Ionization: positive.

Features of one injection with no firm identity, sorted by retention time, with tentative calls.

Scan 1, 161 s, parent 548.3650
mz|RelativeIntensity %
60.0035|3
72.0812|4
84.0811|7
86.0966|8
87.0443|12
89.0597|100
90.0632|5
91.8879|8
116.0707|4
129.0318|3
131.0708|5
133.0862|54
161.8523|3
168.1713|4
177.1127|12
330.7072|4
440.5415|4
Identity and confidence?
Ion formula probably C24H54NO12+.
Peak formulas, by exact mass: 72.0812 C4H10N+; 84.0811 C5H10N+; 86.0966 C5H12N+; 87.0443 C4H7O2+; 89.0597 C4H9O2+; 131.0708 C6H11O3+; 133.0862 C6H13O3+; 177.1127 C8H17O4+

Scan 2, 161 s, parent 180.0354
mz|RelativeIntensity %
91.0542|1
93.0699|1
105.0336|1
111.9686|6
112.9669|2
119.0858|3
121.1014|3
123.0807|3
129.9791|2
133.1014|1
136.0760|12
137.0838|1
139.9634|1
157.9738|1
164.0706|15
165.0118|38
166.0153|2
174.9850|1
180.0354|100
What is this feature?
Not annotated.

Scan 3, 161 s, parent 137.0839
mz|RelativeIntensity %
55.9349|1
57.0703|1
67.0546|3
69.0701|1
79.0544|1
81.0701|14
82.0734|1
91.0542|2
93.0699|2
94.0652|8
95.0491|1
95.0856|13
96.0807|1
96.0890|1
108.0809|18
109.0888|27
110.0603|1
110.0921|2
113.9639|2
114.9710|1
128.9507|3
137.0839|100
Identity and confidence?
Losses from the precursor: CO to 109.0888. Low-mass fragments fit 108.0809 C7H10N+, 95.0856 C7H11+, 94.0652 C6H8N+, 93.0699 C7H9+, 91.0542 C7H7+, 81.0701 C6H9+, 69.0701 C5H9+, 67.0546 C5H7+.

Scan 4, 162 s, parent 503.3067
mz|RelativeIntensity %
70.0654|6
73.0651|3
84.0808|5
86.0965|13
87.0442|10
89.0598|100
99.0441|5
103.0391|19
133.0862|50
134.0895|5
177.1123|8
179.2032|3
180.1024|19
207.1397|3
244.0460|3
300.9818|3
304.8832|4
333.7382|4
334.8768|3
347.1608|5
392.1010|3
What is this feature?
Low-mass fragments fit 133.0862 C6H13O3+, 103.0391 C4H7O3+, 99.0441 C5H7O2+, 89.0598 C4H9O2+, 87.0442 C4H7O2+, 86.0965 C5H12N+, 70.0654 C4H8N+.

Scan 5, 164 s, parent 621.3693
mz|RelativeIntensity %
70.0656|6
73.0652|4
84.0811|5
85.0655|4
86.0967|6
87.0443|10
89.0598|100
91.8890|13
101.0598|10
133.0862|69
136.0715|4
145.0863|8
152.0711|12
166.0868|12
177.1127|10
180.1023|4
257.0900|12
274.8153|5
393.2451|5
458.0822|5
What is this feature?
Ion C27H57O15+, likely [M+H]+ of C27H56O15; structure open. This scan alone may not settle the call.
Possible structures for C27H56O15 [M+H]+ (probability): 0.11 OCCOCCOCCOCCOCCOCCOCC(O)COCCOCCOCCOCCOCCOCCO (in silico); 0.11 OCCOCCOCCOCCOCCOCCOCCOCCOCCOCCOCCOCOCCOCCO; 0.03 COC(O)COCCOCCOCCOCCOCCOCCOCCOCCOCCOCCOCCOCCO; 0.75 not listed
Peak formulas, by exact mass: 73.0652 C4H9O+; 87.0443 C4H7O2+; 89.0598 C4H9O2+; 101.0598 C5H9O2+; 133.0862 C6H13O3+; 145.0863 C7H13O3+; 177.1127 C8H17O4+

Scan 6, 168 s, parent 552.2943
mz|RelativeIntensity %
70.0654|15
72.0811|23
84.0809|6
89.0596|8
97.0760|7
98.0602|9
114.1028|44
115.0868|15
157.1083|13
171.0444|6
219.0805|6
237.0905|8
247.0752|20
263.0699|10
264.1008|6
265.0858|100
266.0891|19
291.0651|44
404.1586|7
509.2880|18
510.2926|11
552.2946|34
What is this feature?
Losses from the precursor: HNCO to 509.2880. Low-mass fragments fit 157.1083 C6H13N4O+, 115.0868 C5H11N2O+, 114.1028 C5H12N3+, 98.0602 C5H8NO+, 97.0760 C5H9N2+, 89.0596 C4H9O2+, 84.0809 C5H10N+, 72.0811 C4H10N+, 70.0654 C4H8N+.

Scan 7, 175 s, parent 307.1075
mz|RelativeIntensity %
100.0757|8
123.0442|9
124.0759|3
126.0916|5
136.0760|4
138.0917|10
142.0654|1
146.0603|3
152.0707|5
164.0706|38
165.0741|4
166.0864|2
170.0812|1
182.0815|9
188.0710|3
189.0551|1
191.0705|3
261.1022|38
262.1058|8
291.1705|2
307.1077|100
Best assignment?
Ion formula probably C18H15N2O3+.
Peak formulas, by exact mass: 123.0442 C7H7O2+ loss of C11H8N2O; 136.0760 C8H10NO+ loss of C10H5NO2; 146.0603 C9H8NO+ loss of C9H7NO2; 152.0707 C8H10NO2+ loss of C10H5NO; 164.0706 C9H10NO2+ loss of C9H5NO; 188.0710 C11H10NO2+ loss of C7H5NO; 191.0705 C11H11O3+ loss of C7H4N2; 261.1022 C17H13N2O+ loss of CH2O2; 307.1077 C18H15N2O3+ (precursor)

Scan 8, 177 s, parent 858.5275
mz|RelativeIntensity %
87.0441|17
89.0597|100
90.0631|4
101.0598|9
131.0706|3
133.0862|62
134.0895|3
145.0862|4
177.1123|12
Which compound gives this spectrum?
Ion formula probably C37H80NO20+.
Peak formulas, by exact mass: 87.0441 C4H7O2+; 89.0597 C4H9O2+; 101.0598 C5H9O2+; 133.0862 C6H13O3+; 145.0862 C7H13O3+; 177.1123 C8H17O4+

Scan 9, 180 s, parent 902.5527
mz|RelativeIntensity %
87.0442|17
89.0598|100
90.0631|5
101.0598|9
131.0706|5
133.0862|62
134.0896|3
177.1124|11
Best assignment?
Ion formula probably C39H84NO21+.
Peak formulas, by exact mass: 87.0442 C4H7O2+; 89.0598 C4H9O2+; 101.0598 C5H9O2+; 131.0706 C6H11O3+; 133.0862 C6H13O3+; 177.1124 C8H17O4+

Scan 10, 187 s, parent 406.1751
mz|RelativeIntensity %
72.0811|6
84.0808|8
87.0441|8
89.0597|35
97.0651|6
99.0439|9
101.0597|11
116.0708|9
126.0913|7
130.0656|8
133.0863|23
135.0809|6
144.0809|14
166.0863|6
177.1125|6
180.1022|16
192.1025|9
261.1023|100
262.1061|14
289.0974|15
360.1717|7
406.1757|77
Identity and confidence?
Low-mass fragments fit 144.0809 C10H10N+, 135.0809 C9H11O+, 133.0863 C6H13O3+, 130.0656 C9H8N+, 126.0913 C7H12NO+, 116.0708 C5H10NO2+, 101.0597 C5H9O2+, 99.0439 C5H7O2+, 97.0651 C6H9O+, 89.0597 C4H9O2+, 87.0441 C4H7O2+, 84.0808 C5H10N+, 72.0811 C4H10N+.

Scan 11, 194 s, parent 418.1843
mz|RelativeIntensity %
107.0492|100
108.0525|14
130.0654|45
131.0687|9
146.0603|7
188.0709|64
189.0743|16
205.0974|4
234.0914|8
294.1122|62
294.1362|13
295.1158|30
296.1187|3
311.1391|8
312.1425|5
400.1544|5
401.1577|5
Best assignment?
Low-mass fragments fit 130.0654 C9H8N+, 107.0492 C7H7O+.

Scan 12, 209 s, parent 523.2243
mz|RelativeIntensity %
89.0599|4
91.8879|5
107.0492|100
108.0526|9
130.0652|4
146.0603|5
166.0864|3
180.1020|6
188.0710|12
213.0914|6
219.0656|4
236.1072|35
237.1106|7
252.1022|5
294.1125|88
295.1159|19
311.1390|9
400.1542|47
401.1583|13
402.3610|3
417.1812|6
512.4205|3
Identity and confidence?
Ion formula probably C32H31N2O5+.
Peak formulas, by exact mass: 107.0492 C7H7O+; 130.0652 C9H8N+; 146.0603 C9H8NO+; 180.1020 C10H14NO2+; 188.0710 C11H10NO2+; 213.0914 C14H13O2+; 219.0656 C12H11O4+; 236.1072 C16H14NO+; 252.1022 C16H14NO2+; 294.1125 C18H16NO3+; 311.1390 C18H19N2O3+; 400.1542 C25H22NO4+ loss of C7H9NO; 417.1812 C25H25N2O4+ loss of C7H6O

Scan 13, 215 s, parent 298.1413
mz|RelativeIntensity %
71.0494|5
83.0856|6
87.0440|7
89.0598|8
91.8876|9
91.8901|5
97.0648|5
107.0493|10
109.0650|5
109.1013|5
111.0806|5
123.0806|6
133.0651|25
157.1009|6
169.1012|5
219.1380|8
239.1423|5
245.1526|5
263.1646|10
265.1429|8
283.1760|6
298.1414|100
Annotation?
Ion C16H21NNaO3+, likely [M+Na]+ of C16H21NO3; structure open. This ion alone may not settle the call.
Peak formulas, by exact mass: 71.0494 C4H7O+; 83.0856 C6H11+; 87.0440 C4H7O2+; 97.0648 C6H9O+; 107.0493 C7H7O+ loss of C9H14NNaO2; 109.0650 C7H9O+ loss of C9H12NNaO2; 109.1013 C8H13+ loss of C8H8NNaO3; 111.0806 C7H11O+ loss of C9H10NNaO2; 123.0806 C8H11O+ loss of C8H10NNaO2; 133.0651 C9H9O+ loss of C7H12NNaO2; 157.1009 C12H13+ loss of C4H8NNaO3; 169.1012 C13H13+ loss of C3H8NNaO3; 219.1380 C14H19O2+ loss of C2H2NNaO; 298.1414 C16H21NNaO3+ (precursor)

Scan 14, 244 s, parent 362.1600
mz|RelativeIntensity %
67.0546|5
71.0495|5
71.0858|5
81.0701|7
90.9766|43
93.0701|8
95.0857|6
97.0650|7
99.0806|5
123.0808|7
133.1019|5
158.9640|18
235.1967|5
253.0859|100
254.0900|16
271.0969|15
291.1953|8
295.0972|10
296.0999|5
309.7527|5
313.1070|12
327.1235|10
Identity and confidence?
Ion formula probably C19H24NO6+.
Peak formulas, by exact mass: 67.0546 C5H7+; 71.0495 C4H7O+; 71.0858 C5H11+; 81.0701 C6H9+; 93.0701 C7H9+; 95.0857 C7H11+; 97.0650 C6H9O+; 99.0806 C6H11O+; 123.0808 C8H11O+; 133.1019 C10H13+; 253.0859 C16H13O3+ loss of C3H11NO3; 271.0969 C16H15O4+ loss of C3H9NO2; 295.0972 C18H15O4+ loss of CH9NO2; 313.1070 C18H17O5+ loss of CH7NO; 327.1235 C19H19O5+ loss of H2O + NH3

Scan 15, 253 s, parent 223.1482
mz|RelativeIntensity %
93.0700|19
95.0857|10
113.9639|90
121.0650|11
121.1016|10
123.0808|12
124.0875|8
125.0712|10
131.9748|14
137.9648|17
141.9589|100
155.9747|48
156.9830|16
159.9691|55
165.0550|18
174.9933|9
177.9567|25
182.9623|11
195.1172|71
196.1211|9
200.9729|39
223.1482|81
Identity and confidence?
Losses from the precursor: C2H4 to 195.1172. Low-mass fragments fit 93.0700 C7H9+.

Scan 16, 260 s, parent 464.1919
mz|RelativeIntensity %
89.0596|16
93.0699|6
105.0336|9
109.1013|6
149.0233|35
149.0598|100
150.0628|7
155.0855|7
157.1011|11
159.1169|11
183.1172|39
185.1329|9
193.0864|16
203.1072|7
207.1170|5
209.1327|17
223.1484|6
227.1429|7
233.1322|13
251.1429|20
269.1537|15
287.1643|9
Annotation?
Ion C23H30NO9+, likely [M+NH4]+ of C23H26O9; structure open. Class: Benzene and substituted derivatives. This scan alone may not settle the call.
Possible structures for C23H26O9 [M+NH4]+ (probability): 0.20 O=C(OCCOCCOC(=O)c1ccccc1C(=O)OCCOCCO)c1ccccc1 (in silico); 0.80 not listed
Peak formulas, by exact mass: 89.0596 C4H9O2+; 93.0699 C7H9+; 105.0336 C7H5O+; 109.1013 C8H13+; 149.0233 C8H5O3+; 149.0598 C9H9O2+; 155.0855 C12H11+; 157.1011 C12H13+; 159.1169 C12H15+; 183.1172 C14H15+; 185.1329 C14H17+; 193.0864 C11H13O3+; 203.1072 C13H15O2+; 207.1170 C16H15+; 209.1327 C16H17+; 223.1484 C17H19+; 227.1429 C16H19O+; 233.1322 C18H17+; 251.1429 C18H19O+; 269.1537 C18H21O2+ loss of C5H9NO7; 287.1643 C18H23O3+ loss of C5H7NO6

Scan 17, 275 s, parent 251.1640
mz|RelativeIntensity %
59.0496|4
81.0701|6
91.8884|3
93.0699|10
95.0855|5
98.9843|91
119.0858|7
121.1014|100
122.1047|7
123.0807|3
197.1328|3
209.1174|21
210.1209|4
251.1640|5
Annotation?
Ion C15H23O3+, likely [M+H]+ of C15H22O3; structure open.
Peak formulas, by exact mass: 81.0701 C6H9+ loss of C9H14O3; 93.0699 C7H9+ loss of C8H14O3; 95.0855 C7H11+ loss of C8H12O3; 119.0858 C9H11+ loss of C6H12O3; 121.1014 C9H13+ loss of C6H10O3; 209.1174 C12H17O3+ loss of C3H6; 251.1640 C15H23O3+ (precursor)

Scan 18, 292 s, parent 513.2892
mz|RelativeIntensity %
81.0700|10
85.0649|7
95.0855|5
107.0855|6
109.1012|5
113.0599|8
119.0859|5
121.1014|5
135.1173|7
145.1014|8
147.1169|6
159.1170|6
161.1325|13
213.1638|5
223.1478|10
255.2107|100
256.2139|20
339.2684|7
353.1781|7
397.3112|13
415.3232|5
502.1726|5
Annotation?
Low-mass fragments fit 161.1325 C12H17+, 159.1170 C12H15+, 147.1169 C11H15+, 145.1014 C11H13+, 135.1173 C10H15+, 121.1014 C9H13+, 113.0599 C6H9O2+, 107.0855 C8H11+, 85.0649 C5H9O+, 81.0700 C6H9+. Candidate ion formulas, none certain: C28H41N4O3S+, score 0.09.

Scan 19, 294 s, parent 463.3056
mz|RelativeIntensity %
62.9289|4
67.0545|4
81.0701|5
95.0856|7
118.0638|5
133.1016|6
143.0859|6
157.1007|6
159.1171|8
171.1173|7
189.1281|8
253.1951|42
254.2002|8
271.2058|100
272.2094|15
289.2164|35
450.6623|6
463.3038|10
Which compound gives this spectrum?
Ion C27H43O6+, likely [M+H]+ of C27H42O6; structure open.
Peak formulas, by exact mass: 67.0545 C5H7+; 81.0701 C6H9+; 95.0856 C7H11+; 133.1016 C10H13+; 143.0859 C11H11+; 157.1007 C12H13+; 159.1171 C12H15+; 171.1173 C13H15+; 189.1281 C13H17O+; 253.1951 C19H25+; 271.2058 C19H27O+ loss of C8H16O5; 289.2164 C19H29O2+ loss of C8H14O4; 463.3038 C27H43O6+ (precursor)

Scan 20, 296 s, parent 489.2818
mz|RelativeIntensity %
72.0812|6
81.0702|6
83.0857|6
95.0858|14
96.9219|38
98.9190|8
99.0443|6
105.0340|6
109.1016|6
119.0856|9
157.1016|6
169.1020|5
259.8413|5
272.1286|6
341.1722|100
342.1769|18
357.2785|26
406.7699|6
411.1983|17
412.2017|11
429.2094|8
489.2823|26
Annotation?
Low-mass fragments fit 157.1016 C12H13+, 119.0856 C9H11+, 109.1016 C8H13+, 99.0443 C5H7O2+, 95.0858 C7H11+, 83.0857 C6H11+, 81.0702 C6H9+, 72.0812 C4H10N+.

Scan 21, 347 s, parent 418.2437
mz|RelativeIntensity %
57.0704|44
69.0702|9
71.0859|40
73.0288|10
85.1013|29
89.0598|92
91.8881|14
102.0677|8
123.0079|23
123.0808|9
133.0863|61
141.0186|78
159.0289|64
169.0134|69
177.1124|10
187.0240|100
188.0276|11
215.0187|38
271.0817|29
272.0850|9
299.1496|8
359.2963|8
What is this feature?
Ion C20H36NO8+, likely [M+NH4]+ of C20H32O8; structure open.
Peak formulas, by exact mass: 57.0704 C4H9+; 69.0702 C5H9+; 71.0859 C5H11+; 73.0288 C3H5O2+; 85.1013 C6H13+; 89.0598 C4H9O2+; 123.0808 C8H11O+; 133.0863 C6H13O3+; 141.0186 C6H5O4+; 159.0289 C6H7O5+; 169.0134 C7H5O5+; 177.1124 C8H17O4+; 187.0240 C7H7O6+; 215.0187 C8H7O7+; 299.1496 C15H23O6+ loss of C5H13NO2

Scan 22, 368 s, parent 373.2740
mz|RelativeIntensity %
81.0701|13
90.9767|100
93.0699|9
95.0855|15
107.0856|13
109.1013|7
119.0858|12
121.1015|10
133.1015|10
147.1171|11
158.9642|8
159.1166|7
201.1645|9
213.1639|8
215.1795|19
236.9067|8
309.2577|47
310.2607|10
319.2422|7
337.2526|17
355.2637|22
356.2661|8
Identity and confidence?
Ion formula C24H37O3+; adduct and structure open. Class: Steroids and steroid derivatives.
Possible structures for C24H36O3 [M+H]+ (probability): 0.10 CC(CCC(=O)O)C1CCC2C3=CCC4CCCCC4(C)C3CC(=O)C21C (in silico); 0.90 not listed
Peak formulas, by exact mass: 81.0701 C6H9+; 93.0699 C7H9+; 95.0855 C7H11+; 107.0856 C8H11+; 109.1013 C8H13+; 119.0858 C9H11+; 121.1015 C9H13+; 133.1015 C10H13+; 147.1171 C11H15+; 159.1166 C12H15+; 201.1645 C15H21+ loss of C9H16O3; 213.1639 C16H21+ loss of C8H16O3; 215.1795 C16H23+ loss of C8H14O3; 309.2577 C23H33+ loss of CH2O2 + H2O; 319.2422 C24H31+ loss of 3 H2O; 337.2526 C24H33O+ loss of 2 H2O; 355.2637 C24H35O2+ loss of H2O
